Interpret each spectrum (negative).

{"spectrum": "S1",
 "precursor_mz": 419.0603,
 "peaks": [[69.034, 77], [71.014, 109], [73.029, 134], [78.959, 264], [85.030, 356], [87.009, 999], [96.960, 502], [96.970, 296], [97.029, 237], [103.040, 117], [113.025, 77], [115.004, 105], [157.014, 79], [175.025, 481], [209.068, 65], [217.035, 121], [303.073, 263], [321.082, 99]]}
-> Small ions: 115.004 C4H3O4-, 113.025 C5H5O3-, 103.040 C4H7O3-, 97.029 C5H5O2-, 87.009 C3H3O3-, 85.030 C4H5O2-, 73.029 C3H5O2-, 71.014 C3H3O2-, 69.034 C4H5O-. Formula: undetermined. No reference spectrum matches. Collision energy 27.5.

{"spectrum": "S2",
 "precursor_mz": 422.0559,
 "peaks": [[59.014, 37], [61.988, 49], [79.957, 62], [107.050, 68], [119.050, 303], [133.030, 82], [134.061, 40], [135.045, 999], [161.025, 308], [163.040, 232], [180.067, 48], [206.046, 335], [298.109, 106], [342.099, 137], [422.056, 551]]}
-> Neutral losses: SO3 to 342.099. Candidate ion formulas, none certain: C18H16NO9S- 0.65. Top candidate: [M-H]- of C18H17NO9S. If C18H16NO9S-: fragments: 342.099 C18H16NO6-, 298.109 C17H16NO4-, 206.046 C10H8NO4-, 180.067 C9H10NO3-, 163.040 C9H7O3-, 161.025 C9H5O3-, 135.045 C8H7O2-, 134.061 C8H8NO-, 133.030 C8H5O2-, 119.050 C8H7O-, 107.050 C7H7O-. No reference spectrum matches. Collision energy 27.5.

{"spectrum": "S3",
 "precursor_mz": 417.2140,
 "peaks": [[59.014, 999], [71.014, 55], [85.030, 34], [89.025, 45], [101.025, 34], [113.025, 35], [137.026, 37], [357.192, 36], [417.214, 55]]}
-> Small ions: 71.014 C3H3O2-, 59.014 C2H3O2-. Candidate ion formulas, none certain: C20H33O9- 0.40. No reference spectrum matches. Collision energy 27.5.

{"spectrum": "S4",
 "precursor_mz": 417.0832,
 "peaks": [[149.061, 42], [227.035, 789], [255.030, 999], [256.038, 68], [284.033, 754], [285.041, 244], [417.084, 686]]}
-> [M-H]- of C20H18O10; probably Juglanin, O=c1c(OC2OC(CO)C(O)C2O)c(-c2ccc(O)cc2)oc2cc(O)cc(O)c12 or a near isomer. Collision energy 27.5.
Possible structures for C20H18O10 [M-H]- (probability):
- Juglanin, O=c1c(OC2OC(CO)C(O)C2O)c(-c2ccc(O)cc2)oc2cc(O)cc(O)c12 (20%)
- Kaempferol-3-O-arabinoside, O=c1c(OC2OCC(O)C(O)C2O)c(-c2ccc(O)cc2)oc2cc(O)cc(O)c12 (14%)
- not listed (66%)
Peaks:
- 149.061 C9H9O2-
- 227.035 C13H7O4- (loss of C7H10O6)
- 284.033 C15H8O6-•
- 285.041 C15H9O6- (loss of C5H8O4)
- 417.084 precursor

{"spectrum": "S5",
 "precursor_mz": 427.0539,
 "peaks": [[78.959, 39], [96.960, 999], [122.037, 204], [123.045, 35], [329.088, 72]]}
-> C14H19O13S-; most likely C14H20O13S as [M-H]-. No structure assigned. Collision energy 27.5.
Peaks:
- 96.960 HO4S-
- 122.037 C7H6O2-•
- 329.088 C14H17O9- (loss of H2O4S)

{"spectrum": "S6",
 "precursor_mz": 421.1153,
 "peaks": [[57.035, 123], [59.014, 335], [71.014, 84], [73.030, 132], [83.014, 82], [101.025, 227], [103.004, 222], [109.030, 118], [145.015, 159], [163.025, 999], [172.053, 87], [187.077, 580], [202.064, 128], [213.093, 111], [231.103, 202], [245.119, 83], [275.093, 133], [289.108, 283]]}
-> Candidate ion formulas, none certain: C20H21O10- 0.61; C21H17N4O6- 0.28. Top candidate: [M-H]- of C20H22O10. If C20H21O10-: assigned ions: 289.108 C16H17O5-, 275.093 C15H15O5-, 245.119 C15H17O3-, 231.103 C14H15O3-, 213.093 C14H13O2-, 187.077 C12H11O2-, 163.025 C5H7O6-, 145.015 C5H5O5-, 109.030 C6H5O2-, 103.004 C3H3O4-, 101.025 C4H5O3-, 83.014 C4H3O2-, 73.030 C3H5O2-, 71.014 C3H3O2-, 59.014 C2H3O2-, 57.035 C3H5O-. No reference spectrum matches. Collision energy 27.5.

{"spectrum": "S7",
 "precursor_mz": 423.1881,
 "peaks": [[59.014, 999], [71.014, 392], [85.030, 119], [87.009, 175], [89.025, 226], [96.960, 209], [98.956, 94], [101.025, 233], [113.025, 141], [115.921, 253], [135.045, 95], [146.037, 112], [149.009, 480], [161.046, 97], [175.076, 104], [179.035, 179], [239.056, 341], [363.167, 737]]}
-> Neutral losses: C2H4O2 to 363.167. Small ions: 113.025 C5H5O3-, 101.025 C4H5O3-, 89.025 C3H5O3-, 87.009 C3H3O3-, 85.030 C4H5O2-, 71.014 C3H3O2-, 59.014 C2H3O2-. Candidate ion formulas, none certain: C19H27N4O7- 0.12. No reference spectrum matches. Collision energy 27.5.

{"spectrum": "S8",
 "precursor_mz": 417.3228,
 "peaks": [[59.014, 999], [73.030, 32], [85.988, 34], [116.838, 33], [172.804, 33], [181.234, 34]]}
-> Ion formula probably C23H45O6-. Collision energy 27.5.
Peaks:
- 59.014 C2H3O2-

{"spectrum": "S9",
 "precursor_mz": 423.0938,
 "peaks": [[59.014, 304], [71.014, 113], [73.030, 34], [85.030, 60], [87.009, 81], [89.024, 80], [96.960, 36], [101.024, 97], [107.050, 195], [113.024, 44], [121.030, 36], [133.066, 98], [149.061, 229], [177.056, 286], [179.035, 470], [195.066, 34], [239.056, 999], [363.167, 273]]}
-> Ion formula probably C19H19O11-. Collision energy 27.5.
Peaks:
- 59.014 C2H3O2-
- 71.014 C3H3O2-
- 85.030 C4H5O2-
- 87.009 C3H3O3-
- 89.024 C3H5O3-
- 101.024 C4H5O3-
- 107.050 C7H7O-
- 113.024 C5H5O3-
- 133.066 C9H9O-
- 149.061 C9H9O2-
- 177.056 C10H9O3-
- 179.035 C9H7O4-
- 239.056 C11H11O6- (loss of C8H8O5)

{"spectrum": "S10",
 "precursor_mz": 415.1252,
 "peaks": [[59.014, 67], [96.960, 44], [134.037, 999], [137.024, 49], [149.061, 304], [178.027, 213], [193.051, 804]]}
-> Tentatively COc1cc(C=CC(=O)O)ccc1OC1OC(CO)C(O)C(O)C1O or a related isomer (C16H20O9, [M+CH3COO]-). Collision energy 27.5.
Possible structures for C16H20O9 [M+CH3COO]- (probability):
- COc1cc(C=CC(=O)O)ccc1OC1OC(CO)C(O)C(O)C1O (13%)
- COc1ccc(C=CC(=O)O)cc1OC1OC(CO)C(O)C(O)C1O (3%)
- not listed (84%)
Peaks:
- 59.014 C2H3O2-
- 134.037 C8H6O2-•
- 137.024 C7H5O3-
- 149.061 C9H9O2-
- 178.027 C9H6O4-•
- 193.051 C10H9O4-

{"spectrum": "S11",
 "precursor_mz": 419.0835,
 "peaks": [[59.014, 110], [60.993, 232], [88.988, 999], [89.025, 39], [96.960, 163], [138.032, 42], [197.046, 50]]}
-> Ion formula probably C16H19O13-. Collision energy 27.5.
Peaks:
- 59.014 C2H3O2-
- 60.993 CHO3-
- 88.988 C2HO4-
- 197.046 C9H9O5-

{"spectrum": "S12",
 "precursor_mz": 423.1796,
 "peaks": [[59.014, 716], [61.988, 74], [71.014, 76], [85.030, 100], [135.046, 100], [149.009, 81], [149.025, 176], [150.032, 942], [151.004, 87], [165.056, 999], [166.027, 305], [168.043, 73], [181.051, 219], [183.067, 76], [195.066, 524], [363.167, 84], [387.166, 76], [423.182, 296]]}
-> Candidate ion formulas, none certain: C18H32O9P- 0.72; C25H27O6- 0.18. Top candidate: [M-H]- of C18H33O9P. If C18H32O9P-: fragments: 195.066 C10H11O4-, 183.067 C9H11O4-, 181.051 C9H9O4-, 165.056 C9H9O3-, 149.025 C8H5O3-, 149.009 C4H5O6-, 135.046 C8H7O2-, 85.030 C4H5O2-, 71.014 C3H3O2-, 59.014 C2H3O2-. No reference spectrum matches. Collision energy 27.5.

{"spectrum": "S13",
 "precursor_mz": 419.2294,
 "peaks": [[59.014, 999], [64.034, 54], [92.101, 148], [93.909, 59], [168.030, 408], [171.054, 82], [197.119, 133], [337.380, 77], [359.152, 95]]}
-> Small ions: 59.014 C2H3O2-. Candidate ion formulas, none certain: C21H31N4O5- 0.15. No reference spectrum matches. Collision energy 27.5.

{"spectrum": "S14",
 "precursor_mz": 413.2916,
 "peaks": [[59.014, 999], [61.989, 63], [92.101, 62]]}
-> C23H41O6-; most likely C23H42O6 as [M-H]-. No structure assigned. Collision energy 27.5.
Peaks:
- 59.014 C2H3O2-

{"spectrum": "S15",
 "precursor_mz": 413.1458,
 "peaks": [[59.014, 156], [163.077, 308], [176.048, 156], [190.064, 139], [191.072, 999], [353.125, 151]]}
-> Ion formula probably C19H25O10-. Collision energy 27.5.
Peaks:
- 59.014 C2H3O2-
- 163.077 C10H11O2-
- 176.048 C10H8O3-•
- 190.064 C11H10O3-•
- 191.072 C11H11O3-
- 353.125 C17H21O8- (loss of C2H4O2)

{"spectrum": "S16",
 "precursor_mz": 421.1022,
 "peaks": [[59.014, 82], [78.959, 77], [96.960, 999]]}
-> Small ions: 59.014 C2H3O2-. Candidate ion formulas, none certain: C14H21N4O9S- 0.09. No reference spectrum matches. Collision energy 27.5.

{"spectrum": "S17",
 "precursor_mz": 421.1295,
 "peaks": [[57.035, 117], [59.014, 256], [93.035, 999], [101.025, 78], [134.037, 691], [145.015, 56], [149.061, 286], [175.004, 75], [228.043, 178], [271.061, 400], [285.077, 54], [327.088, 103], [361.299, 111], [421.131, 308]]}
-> Candidate ion formulas, none certain: C24H21O7- 0.86. Top candidate: [M-H]- of C24H22O7. If C24H21O7-: fragment formulas: 327.088 C18H15O6-, 285.077 C16H13O5-, 271.061 C15H11O5-, 149.061 C9H9O2-, 145.015 C5H5O5-, 101.025 C4H5O3-, 93.035 C6H5O-, 59.014 C2H3O2-, 57.035 C3H5O-. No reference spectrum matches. Collision energy 27.5.

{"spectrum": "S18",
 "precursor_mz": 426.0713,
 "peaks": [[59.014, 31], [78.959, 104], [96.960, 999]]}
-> Ion formula probably C14H20NO12S-. Collision energy 27.5.
Possible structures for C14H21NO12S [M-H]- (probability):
- CC(=O)NC1C(OC(C)=O)OC(COS(=O)(=O)O)C(OC(C)=O)C1OC(C)=O (37%)
- CC(=O)NC1C(OC(C)=O)OC(COC(C)=O)C(OS(=O)(=O)O)C1OC(C)=O (3%)
- not listed (60%)
Peaks:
- 96.960 HO4S-

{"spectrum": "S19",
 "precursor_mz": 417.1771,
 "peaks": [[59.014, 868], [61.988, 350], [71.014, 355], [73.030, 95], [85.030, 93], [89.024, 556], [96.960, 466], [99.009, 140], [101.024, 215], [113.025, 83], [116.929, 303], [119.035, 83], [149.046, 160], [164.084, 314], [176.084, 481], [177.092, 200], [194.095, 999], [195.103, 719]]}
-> Ion formula probably C19H29O10-. Collision energy 27.5.
Peaks:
- 59.014 C2H3O2-
- 71.014 C3H3O2-
- 73.030 C3H5O2-
- 85.030 C4H5O2-
- 89.024 C3H5O3-
- 99.009 C4H3O3-
- 101.024 C4H5O3-
- 113.025 C5H5O3-
- 119.035 C4H7O4-
- 149.046 C5H9O5-
- 164.084 C10H12O2-•
- 176.084 C11H12O2-•
- 177.092 C11H13O2-
- 194.095 C11H14O3-•
- 195.103 C11H15O3-

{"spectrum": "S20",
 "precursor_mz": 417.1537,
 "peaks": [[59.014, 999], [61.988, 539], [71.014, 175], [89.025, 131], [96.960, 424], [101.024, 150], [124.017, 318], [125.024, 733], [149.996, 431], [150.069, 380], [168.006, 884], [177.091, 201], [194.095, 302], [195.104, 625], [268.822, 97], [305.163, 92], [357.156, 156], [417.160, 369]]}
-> Small ions: 125.024 C6H5O3-, 101.024 C4H5O3-, 89.025 C3H5O3-, 71.014 C3H3O2-, 59.014 C2H3O2-. Formula: undetermined. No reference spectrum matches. Collision energy 27.5.

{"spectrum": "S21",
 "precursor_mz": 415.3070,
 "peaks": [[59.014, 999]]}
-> Ion formula probably C23H43O6-. Collision energy 27.5.
Peaks:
- 59.014 C2H3O2-

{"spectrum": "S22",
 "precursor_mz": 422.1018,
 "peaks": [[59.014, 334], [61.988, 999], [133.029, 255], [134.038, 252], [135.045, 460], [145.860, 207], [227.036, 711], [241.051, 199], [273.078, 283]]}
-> Small ions: 59.014 C2H3O2-. Candidate ion formulas, none certain: C19H21NO8P- 0.28; C20H21ClNO7- 0.25. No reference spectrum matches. Collision energy 27.5.

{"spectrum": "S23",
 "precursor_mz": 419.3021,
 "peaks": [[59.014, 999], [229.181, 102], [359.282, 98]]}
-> Candidate ion formulas, none certain: C22H43O7- 0.70; C23H39N4O3- 0.14. If C22H43O7-: fragment formulas: 359.282 C20H39O5-, 229.181 C13H25O3-, 59.014 C2H3O2-. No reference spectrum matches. Collision energy 27.5.

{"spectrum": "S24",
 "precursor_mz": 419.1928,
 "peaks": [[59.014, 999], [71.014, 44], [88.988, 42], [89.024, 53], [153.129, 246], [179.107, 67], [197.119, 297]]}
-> Tentatively the lipid FA 11:2;O ester of glucose (C17H28O8, [M+CH3COO]-). Collision energy 27.5.
Peaks:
- 59.014 C2H3O2-
- 71.014 C3H3O2-
- 88.988 C2HO4-
- 89.024 C3H5O3-
- 153.129 C10H17O-
- 179.107 C11H15O2-
- 197.119 C11H17O3-

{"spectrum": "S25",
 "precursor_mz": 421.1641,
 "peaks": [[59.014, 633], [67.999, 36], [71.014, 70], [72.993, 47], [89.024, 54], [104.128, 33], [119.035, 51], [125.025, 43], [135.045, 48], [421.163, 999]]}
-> Small ions: 89.024 C3H5O3-, 72.993 C2HO3-, 71.014 C3H3O2-, 59.014 C2H3O2-. Formula: undetermined. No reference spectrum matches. Collision energy 27.5.

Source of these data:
Source given for the study: Cercis glabra
MS platform: Q Exactive
Project: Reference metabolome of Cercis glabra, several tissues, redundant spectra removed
